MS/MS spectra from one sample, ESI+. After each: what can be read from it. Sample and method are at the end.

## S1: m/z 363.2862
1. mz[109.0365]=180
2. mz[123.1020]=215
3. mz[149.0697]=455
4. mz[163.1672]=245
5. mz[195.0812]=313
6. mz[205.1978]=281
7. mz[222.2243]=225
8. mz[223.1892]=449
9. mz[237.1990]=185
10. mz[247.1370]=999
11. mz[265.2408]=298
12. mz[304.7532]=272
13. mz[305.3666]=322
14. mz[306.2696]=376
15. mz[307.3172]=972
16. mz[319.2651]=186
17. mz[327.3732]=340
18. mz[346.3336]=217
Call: Unknown. RT 29.3 min.

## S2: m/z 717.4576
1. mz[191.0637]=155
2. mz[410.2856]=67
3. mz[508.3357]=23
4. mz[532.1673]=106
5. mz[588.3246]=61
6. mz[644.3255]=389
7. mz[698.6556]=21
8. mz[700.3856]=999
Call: Ion formula probably C42H61N4O6+. A better scan would help confirm this. Some main peaks are unassigned, so the spectrum may be mixed. RT 30.2 min.

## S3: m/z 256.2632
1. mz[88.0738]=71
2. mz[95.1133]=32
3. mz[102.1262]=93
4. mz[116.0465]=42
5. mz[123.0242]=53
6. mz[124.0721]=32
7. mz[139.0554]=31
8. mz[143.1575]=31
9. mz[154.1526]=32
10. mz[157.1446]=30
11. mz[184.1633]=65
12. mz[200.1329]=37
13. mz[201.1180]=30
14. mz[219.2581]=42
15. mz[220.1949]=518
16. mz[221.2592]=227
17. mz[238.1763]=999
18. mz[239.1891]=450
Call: Ion formula probably C16H34NO+. A better scan would help confirm this. Some main peaks are unassigned, so the spectrum may be mixed. RT 29.9 min.

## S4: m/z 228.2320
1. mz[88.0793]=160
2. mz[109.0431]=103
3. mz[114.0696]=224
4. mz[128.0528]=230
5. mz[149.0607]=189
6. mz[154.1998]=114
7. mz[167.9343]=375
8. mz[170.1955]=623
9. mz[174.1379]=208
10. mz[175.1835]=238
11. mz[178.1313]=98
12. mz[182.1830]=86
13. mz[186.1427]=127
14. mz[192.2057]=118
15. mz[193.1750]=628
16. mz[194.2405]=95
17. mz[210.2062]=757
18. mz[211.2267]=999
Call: Ion formula probably C14H30NO+. A better scan would help confirm this. Some main peaks are unassigned, so the spectrum may be mixed. RT 29.5 min.

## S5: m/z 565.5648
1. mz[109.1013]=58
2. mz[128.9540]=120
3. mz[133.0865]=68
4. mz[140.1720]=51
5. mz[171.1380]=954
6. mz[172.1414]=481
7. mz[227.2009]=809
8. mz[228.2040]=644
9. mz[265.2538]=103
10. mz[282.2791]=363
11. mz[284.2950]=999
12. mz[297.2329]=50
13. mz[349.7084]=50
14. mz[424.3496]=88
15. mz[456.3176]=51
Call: Ion formula probably C36H73N2O2+. Confidence 0.73. RT 29.5 min.
Peaks: m/z 284.2950 C18H38NO+; m/z 282.2791 C18H36NO+; m/z 265.2538 C18H33O+; m/z 227.2009 C14H27O2+; m/z 171.1380 C10H19O2+; m/z 109.1013 C8H13+

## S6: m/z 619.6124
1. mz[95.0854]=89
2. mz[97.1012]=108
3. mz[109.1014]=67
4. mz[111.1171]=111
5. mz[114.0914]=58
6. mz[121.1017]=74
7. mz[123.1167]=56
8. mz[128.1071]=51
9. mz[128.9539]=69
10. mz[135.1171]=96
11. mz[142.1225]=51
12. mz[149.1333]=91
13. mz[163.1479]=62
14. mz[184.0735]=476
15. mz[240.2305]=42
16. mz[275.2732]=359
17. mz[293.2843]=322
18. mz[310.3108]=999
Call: Possibly a dimer of the ion at 310.3108. Small ions: 163.1479 C12H19+, 149.1333 C11H17+, 135.1171 C10H15+, 128.1071 C7H14NO+, 123.1167 C9H15+, 121.1017 C9H13+, 114.0914 C6H12NO+, 111.1171 C8H15+, 109.1014 C8H13+, 97.1012 C7H13+, 95.0854 C7H11+. RT 30.0 min.

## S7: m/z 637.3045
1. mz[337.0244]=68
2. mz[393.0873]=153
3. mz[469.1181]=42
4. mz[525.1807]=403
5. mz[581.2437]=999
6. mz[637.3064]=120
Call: Losses from the precursor: C4H8 to 581.2437. Formula candidates: C29H49O15+ 0.85. The first would be C29H48O15 as [M+H]+. Under C29H49O15+: main product ions: 581.2437 C25H41O15+, 525.1807 C21H33O15+, 469.1181 C17H25O15+, 393.0873 C11H21O15+, 337.0244 C7H13O15+. RT 30.0 min.

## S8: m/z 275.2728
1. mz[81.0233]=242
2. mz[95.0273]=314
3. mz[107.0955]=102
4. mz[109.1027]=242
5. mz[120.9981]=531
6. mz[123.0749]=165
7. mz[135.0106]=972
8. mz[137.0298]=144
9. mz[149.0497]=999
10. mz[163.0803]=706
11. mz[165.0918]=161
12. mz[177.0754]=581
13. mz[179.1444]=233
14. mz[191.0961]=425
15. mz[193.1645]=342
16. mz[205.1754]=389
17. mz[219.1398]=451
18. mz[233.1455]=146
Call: Ion formula C20H35+; adduct and structure open. A better scan would help confirm this. Some main peaks are unassigned, so the spectrum may be mixed. RT 30.1 min.

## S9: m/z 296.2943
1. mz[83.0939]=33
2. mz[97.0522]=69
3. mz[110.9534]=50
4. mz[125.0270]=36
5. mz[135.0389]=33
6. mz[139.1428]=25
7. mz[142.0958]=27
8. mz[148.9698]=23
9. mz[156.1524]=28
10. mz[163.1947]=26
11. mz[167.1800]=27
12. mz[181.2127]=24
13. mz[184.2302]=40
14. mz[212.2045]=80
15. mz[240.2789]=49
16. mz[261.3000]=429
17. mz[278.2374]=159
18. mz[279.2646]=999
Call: Ion formula C19H38NO+; adduct and structure open. A better scan would help confirm this. RT 30.1 min.

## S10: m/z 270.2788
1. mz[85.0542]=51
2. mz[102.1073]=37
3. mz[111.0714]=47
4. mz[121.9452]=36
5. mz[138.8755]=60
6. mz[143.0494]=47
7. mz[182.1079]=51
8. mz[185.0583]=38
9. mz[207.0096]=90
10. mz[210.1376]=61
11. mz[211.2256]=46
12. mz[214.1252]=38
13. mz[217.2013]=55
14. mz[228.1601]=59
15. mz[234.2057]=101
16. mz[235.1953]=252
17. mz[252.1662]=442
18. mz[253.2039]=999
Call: Ion formula probably C17H36NO+. A better scan would help confirm this. Some main peaks are unassigned, so the spectrum may be mixed. RT 29.8 min.

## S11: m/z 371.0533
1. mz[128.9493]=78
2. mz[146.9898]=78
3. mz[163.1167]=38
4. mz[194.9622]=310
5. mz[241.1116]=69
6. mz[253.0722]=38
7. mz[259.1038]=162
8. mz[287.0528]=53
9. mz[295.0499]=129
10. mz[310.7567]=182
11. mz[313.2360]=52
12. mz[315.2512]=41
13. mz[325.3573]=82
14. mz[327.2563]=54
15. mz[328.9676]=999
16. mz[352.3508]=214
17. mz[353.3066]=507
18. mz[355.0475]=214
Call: Likely metal adduct ion. A better scan would help confirm this. Confidence 0.76. RT 29.7 min.

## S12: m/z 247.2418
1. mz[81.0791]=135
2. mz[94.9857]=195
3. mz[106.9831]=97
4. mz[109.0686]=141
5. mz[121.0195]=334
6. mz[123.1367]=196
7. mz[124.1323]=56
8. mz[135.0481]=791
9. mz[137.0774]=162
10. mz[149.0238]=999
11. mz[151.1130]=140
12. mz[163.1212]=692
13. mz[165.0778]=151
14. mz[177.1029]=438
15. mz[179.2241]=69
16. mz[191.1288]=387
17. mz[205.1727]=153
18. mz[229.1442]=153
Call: Ion formula C18H31+; adduct and structure open. A better scan would help confirm this. Some main peaks are unassigned, so the spectrum may be mixed. RT 29.6 min.

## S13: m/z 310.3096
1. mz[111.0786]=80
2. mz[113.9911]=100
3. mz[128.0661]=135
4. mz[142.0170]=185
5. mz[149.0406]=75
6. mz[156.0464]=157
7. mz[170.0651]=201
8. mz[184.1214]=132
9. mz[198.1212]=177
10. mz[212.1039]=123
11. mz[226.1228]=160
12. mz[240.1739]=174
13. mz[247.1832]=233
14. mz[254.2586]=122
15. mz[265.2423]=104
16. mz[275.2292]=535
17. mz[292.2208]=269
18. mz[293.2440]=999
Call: Ion formula probably C20H40NO+. A better scan would help confirm this. Some main peaks are unassigned, so the spectrum may be mixed. RT 29.5 min.

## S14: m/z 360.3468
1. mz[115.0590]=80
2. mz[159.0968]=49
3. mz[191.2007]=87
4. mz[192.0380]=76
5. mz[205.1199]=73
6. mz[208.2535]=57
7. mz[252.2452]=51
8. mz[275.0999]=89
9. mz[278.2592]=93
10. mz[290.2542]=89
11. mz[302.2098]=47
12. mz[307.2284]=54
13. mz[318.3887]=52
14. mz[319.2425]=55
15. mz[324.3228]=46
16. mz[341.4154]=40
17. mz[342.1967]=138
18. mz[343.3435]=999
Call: Ion formula probably C21H46NO3+. Confidence 0.79. RT 29.4 min.

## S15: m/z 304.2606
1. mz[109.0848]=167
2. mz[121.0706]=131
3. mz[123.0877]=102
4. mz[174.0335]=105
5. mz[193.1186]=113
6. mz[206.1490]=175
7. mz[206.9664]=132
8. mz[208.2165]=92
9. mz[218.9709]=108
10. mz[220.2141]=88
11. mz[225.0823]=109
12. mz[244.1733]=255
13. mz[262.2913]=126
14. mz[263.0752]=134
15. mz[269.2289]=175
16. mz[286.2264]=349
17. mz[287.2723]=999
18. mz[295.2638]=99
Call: Ion formula C18H35NNaO+; adduct and structure open. This ion alone may not settle the call. Some main peaks are unassigned, so the spectrum may be mixed. RT 29.6 min.

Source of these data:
Organism: Homo sapiens
Acquired on: LTQ Orbitrap Velos
Method: lipidomics, positive mode
Time: 24 hours
Treatment: MERS-CoV delta35 mutant infection
Material: Calu-3 2B4 cells
Dataset: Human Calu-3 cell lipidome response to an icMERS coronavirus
